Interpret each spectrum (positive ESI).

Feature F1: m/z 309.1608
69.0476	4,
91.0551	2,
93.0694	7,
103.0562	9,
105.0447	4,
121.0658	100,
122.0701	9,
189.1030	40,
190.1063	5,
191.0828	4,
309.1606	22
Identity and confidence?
Ion C19H21N2O2+, likely [M+H]+ of C19H20N2O2; structure open. Retention time: 2.8 min.
Peaks: 93.0694 = C7H9+; 103.0562 = C8H7+; 121.0658 = C8H9O+; 189.1030 = C11H13N2O+; 309.1606 = C19H21N2O2+ precursor

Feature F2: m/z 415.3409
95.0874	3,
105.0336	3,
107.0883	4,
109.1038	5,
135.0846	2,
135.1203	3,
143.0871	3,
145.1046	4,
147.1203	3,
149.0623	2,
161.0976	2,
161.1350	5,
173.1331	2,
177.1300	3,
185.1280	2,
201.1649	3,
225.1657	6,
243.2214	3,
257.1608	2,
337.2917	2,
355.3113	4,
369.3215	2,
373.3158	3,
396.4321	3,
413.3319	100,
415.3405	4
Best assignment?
Ranked ion formulas (unconfirmed): C24H47O5+ (score 0.32, explains 60%). Retention time: 8.1 min.

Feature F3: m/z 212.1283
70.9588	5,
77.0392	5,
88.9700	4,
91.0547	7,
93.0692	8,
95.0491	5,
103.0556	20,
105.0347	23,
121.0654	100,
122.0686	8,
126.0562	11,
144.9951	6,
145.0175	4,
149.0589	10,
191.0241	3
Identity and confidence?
Ion C11H18NO3+, likely [M+H]+ of C11H17NO3; structure open. Retention time: 0.5 min.
Peaks: 77.0392 = C6H5+; 91.0547 = C7H7+; 93.0692 = C7H9+; 95.0491 = C6H7O+; 103.0556 = C8H7+; 105.0347 = C7H5O+; 121.0654 = C8H9O+ (C3H9NO2 lost); 126.0562 = C6H8NO2+ (C5H10O lost)

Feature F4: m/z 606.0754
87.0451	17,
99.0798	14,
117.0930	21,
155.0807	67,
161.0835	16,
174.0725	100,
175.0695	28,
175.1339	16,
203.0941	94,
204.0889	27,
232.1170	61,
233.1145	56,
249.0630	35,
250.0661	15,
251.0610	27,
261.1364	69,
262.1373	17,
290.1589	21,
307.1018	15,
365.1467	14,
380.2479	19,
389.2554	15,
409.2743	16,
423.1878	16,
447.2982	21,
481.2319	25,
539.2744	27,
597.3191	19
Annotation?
By mass alone: 117.0930 C6H13O2+, 87.0451 C4H7O2+. Retention time: 10.5 min.

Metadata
Sample origin: Homo sapiens
Mass spectrometer: maXis
Preparation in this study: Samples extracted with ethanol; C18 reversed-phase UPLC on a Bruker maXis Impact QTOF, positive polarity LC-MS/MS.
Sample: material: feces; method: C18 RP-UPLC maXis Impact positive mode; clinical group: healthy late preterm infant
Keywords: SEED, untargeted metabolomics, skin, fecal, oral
